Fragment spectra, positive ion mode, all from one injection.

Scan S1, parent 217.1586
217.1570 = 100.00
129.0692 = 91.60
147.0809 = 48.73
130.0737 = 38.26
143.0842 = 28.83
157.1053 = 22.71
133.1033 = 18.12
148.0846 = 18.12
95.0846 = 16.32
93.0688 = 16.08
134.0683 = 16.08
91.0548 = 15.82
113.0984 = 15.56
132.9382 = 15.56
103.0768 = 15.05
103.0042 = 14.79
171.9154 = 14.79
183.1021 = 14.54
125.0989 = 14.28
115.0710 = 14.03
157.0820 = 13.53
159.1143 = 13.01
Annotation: Ion formula C15H21O+; adduct and structure open. Much of the strong signal is not assigned to this ion. RT = 55 s

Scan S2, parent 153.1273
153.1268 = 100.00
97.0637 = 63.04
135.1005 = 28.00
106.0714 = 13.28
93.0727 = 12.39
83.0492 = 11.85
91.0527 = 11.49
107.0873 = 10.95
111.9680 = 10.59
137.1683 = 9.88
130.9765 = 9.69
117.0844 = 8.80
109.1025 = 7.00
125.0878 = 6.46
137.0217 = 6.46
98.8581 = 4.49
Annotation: Likely formula C10H16O ([M+H]+, ion C10H17O+). RT = 57 s

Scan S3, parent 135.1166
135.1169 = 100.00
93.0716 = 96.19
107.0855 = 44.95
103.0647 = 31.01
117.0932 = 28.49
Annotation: Ion formula C10H15+; adduct and structure open. RT = 58 s

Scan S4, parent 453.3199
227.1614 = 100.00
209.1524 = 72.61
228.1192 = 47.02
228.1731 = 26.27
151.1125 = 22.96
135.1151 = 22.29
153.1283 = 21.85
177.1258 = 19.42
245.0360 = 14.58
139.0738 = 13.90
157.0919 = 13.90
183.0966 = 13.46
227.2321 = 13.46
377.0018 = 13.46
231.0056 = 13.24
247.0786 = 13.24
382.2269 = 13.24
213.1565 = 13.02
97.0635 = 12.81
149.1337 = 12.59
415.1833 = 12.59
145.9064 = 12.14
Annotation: Best ion formula, uncertain: C26H45O6+. Another ion of the same compound would help confirm this. Much of the strong signal is not assigned to this ion. RT = 60 s

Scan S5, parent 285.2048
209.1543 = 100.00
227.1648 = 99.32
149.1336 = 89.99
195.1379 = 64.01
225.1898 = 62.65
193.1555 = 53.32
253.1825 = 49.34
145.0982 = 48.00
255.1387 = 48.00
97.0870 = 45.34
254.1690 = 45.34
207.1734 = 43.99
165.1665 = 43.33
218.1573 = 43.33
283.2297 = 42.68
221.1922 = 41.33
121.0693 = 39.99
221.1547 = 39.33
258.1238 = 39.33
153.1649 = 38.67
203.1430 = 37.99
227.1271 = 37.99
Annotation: Best ion formula, uncertain: C16H29O4+. The call may need more than this one scan. Much of the strong signal is not assigned to this ion. RT = 61 s

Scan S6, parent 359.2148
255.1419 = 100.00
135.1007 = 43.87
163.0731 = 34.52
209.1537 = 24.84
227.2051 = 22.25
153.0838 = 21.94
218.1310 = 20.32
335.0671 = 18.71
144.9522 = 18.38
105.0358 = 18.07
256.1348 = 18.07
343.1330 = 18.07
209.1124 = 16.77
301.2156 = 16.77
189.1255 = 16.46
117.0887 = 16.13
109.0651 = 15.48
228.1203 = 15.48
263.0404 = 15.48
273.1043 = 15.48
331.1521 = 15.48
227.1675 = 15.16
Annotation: By mass alone: 135.1007 C6H15O3+. RT = 63 s

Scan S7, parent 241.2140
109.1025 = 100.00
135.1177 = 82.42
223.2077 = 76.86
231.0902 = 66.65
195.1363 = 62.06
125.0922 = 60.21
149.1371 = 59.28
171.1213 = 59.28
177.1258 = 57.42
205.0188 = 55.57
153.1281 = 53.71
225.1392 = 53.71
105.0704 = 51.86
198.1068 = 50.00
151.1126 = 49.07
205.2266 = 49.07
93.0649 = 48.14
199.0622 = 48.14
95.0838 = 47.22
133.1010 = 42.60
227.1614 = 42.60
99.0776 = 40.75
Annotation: No confident match or formula. RT = 63 s

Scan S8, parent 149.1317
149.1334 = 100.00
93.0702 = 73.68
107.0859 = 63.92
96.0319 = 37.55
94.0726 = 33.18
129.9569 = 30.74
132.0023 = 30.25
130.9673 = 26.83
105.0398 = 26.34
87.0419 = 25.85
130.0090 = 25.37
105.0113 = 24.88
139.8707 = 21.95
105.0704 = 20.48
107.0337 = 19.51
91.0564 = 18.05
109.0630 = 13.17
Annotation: Best ion formula, uncertain: C11H17+. A better scan would help confirm this. Much of the strong signal is not assigned to this ion. RT = 65 s

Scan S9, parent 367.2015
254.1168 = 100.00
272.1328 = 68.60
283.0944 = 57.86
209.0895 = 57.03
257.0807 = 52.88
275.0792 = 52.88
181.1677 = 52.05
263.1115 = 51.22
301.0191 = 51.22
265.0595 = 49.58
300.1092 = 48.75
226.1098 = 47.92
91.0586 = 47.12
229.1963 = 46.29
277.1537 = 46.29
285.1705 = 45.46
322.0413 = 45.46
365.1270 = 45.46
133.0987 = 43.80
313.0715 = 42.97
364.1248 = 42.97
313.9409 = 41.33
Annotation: Best ion formula, uncertain: C22H27N2O3+. Much of the strong signal is not assigned to this ion. RT = 75 s

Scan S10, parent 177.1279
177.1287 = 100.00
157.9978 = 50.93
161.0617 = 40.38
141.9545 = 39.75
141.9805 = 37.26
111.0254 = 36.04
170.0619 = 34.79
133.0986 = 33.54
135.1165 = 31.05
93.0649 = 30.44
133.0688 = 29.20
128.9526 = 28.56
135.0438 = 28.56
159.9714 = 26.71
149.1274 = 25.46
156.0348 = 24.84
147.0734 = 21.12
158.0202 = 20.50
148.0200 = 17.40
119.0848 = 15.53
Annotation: Ion formula C12H17O+; adduct and structure open. Possibly formed in the source. Much of the strong signal is not assigned to this ion. RT = 81 s

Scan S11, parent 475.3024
249.1466 = 100.00
250.1487 = 16.36
359.2106 = 12.13
220.1291 = 7.14
360.1975 = 7.07
255.1866 = 6.53
311.1221 = 6.14
256.1506 = 5.99
255.1325 = 5.91
227.1421 = 5.68
267.1516 = 5.15
181.1033 = 5.07
185.9808 = 4.84
301.1409 = 4.53 (C16H22NaO4+)
177.1337 = 4.46
297.1716 = 4.38 (C16H25O5+)
359.7196 = 4.38
190.1273 = 4.30
385.1552 = 4.30
208.8766 = 4.15
221.2602 = 3.99
256.0965 = 3.76
Annotation: Tentatively Methyl dihydrojasmonate, CCCCCC1C(=O)CCC1CC(=O)OC (C13H22O3, [2M+Na]+). Another ion of the same compound would help confirm this. RT = 89 s

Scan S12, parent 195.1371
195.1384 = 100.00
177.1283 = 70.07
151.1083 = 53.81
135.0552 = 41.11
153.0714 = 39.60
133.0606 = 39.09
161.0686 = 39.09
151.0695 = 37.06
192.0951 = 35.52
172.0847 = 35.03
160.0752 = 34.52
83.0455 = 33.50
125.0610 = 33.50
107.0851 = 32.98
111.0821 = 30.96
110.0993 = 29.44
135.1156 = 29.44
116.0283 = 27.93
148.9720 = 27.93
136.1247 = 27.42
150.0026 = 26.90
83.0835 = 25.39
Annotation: Best ion formula, uncertain: C12H19O2+. Much of the strong signal is not assigned to this ion. RT = 91 s

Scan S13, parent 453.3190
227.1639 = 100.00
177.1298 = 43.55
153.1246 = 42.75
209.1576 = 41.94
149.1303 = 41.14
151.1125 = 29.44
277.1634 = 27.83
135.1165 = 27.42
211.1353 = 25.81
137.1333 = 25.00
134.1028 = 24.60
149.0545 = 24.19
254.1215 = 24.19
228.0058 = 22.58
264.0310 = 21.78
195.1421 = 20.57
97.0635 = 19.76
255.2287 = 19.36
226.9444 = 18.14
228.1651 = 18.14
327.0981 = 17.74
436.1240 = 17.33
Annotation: The ion at 227.1639 would be the monomer if this is a proton-bound dimer. By mass alone: 151.1125 C10H15O+, 137.1333 C10H17+, 135.1165 C10H15+. RT = 94 s

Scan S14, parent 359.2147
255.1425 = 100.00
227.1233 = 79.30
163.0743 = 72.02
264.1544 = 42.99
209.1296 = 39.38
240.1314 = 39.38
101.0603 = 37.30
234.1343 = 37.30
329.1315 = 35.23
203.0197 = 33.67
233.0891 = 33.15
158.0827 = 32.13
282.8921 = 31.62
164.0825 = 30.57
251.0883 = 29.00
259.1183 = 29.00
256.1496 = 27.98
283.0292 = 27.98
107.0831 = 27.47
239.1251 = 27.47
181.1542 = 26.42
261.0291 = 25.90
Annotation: No confident match or formula. RT = 96 s

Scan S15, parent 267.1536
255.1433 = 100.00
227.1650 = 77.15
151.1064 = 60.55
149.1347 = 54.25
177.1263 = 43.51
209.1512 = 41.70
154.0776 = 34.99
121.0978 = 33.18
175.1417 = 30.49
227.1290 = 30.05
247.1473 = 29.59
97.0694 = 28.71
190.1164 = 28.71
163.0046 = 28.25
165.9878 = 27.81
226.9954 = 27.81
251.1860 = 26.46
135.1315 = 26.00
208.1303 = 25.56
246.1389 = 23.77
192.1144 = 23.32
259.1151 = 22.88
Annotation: Losses from the precursor: HF to 247.1473. By mass alone: 151.1064 C5H15N2O3+. RT = 97 s

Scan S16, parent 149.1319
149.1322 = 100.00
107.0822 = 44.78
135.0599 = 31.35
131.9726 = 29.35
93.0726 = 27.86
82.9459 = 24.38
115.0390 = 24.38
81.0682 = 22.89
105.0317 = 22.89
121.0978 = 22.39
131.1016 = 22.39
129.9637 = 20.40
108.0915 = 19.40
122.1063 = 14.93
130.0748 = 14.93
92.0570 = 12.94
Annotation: Ion formula C11H17+; adduct and structure open. A better scan would help confirm this. Much of the strong signal is not assigned to this ion. RT = 102 s

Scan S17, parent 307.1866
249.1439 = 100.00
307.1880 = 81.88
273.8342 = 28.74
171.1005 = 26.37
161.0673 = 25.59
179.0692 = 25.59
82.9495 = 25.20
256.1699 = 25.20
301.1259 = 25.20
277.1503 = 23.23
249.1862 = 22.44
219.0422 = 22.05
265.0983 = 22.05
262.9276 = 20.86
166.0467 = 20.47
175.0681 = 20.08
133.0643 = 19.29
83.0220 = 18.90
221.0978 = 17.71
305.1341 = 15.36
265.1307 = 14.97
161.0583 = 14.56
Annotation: Candidate ion formulas, none certain: C13H27N2O6+ (score 0.11, explains 39%). RT = 103 s

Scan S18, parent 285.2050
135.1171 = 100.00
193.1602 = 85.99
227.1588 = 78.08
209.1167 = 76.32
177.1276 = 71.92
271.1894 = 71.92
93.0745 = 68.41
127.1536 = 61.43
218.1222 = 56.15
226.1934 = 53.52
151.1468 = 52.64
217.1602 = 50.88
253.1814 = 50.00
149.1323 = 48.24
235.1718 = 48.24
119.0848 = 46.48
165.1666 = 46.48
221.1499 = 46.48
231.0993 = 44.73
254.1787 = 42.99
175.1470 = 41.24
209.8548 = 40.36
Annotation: Best ion formula, uncertain: C16H29O4+. Much of the strong signal is not assigned to this ion. RT = 109 s

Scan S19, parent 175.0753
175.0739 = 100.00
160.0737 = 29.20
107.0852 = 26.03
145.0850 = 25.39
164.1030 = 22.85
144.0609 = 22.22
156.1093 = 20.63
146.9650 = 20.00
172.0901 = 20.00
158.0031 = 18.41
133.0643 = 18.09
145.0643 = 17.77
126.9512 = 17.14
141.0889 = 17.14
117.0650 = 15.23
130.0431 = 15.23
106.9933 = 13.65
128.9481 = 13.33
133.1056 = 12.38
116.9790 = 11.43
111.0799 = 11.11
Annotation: Best ion formula, uncertain: C11H11O2+. The call may need more than this one scan. Much of the strong signal is not assigned to this ion. RT = 116 s

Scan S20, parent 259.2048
189.1274 = 100.00 (C13H17O+)
190.1336 = 30.03
190.1684 = 18.25
191.1373 = 12.57
190.0943 = 11.97
166.9855 = 11.36
238.9989 = 11.36
153.1230 = 10.96
113.0560 = 10.75
119.0912 = 10.35
147.1215 = 10.35
160.1273 = 10.14
157.1043 = 9.94
161.1307 = 9.94
241.1829 = 9.94
148.1166 = 9.53
203.1413 = 8.92 (C14H19O+)
241.2230 = 8.92
211.0427 = 8.72
135.1176 = 8.11 (C10H15+)
242.2183 = 8.11
143.0864 = 7.71 (C11H11+)
Annotation: Best ion formula, uncertain: C18H27O+. RT = 119 s.
Candidates for C18H26O [M+H]+, with the chance of each: Versalide, CCc1cc2c(cc1C(C)=O)C(C)(C)CCC2(C)C (38%); traseolide, CC(=O)c1cc2c(cc1C)C(C)(C)C(C)C2C(C)C (4%); other (58%)

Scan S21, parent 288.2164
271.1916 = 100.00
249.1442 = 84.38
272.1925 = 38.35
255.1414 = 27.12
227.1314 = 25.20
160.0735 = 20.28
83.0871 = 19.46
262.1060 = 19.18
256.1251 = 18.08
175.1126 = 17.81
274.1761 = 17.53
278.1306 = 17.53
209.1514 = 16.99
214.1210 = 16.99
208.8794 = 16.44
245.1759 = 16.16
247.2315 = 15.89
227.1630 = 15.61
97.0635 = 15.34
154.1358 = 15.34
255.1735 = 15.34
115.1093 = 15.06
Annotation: Best ion formula, uncertain: C15H30NO4+. Much of the strong signal is not assigned to this ion. RT = 120 s

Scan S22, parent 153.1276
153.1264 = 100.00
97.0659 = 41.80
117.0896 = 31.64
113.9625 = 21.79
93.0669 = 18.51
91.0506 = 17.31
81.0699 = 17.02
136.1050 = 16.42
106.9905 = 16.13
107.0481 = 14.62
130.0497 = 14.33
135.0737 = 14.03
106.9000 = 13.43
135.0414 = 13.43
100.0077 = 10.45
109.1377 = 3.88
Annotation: Best ion formula, uncertain: C10H17O+. Possibly formed in the source. RT = 122 s

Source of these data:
Source given for the study: Homo sapiens
Acquired on: maXis
Run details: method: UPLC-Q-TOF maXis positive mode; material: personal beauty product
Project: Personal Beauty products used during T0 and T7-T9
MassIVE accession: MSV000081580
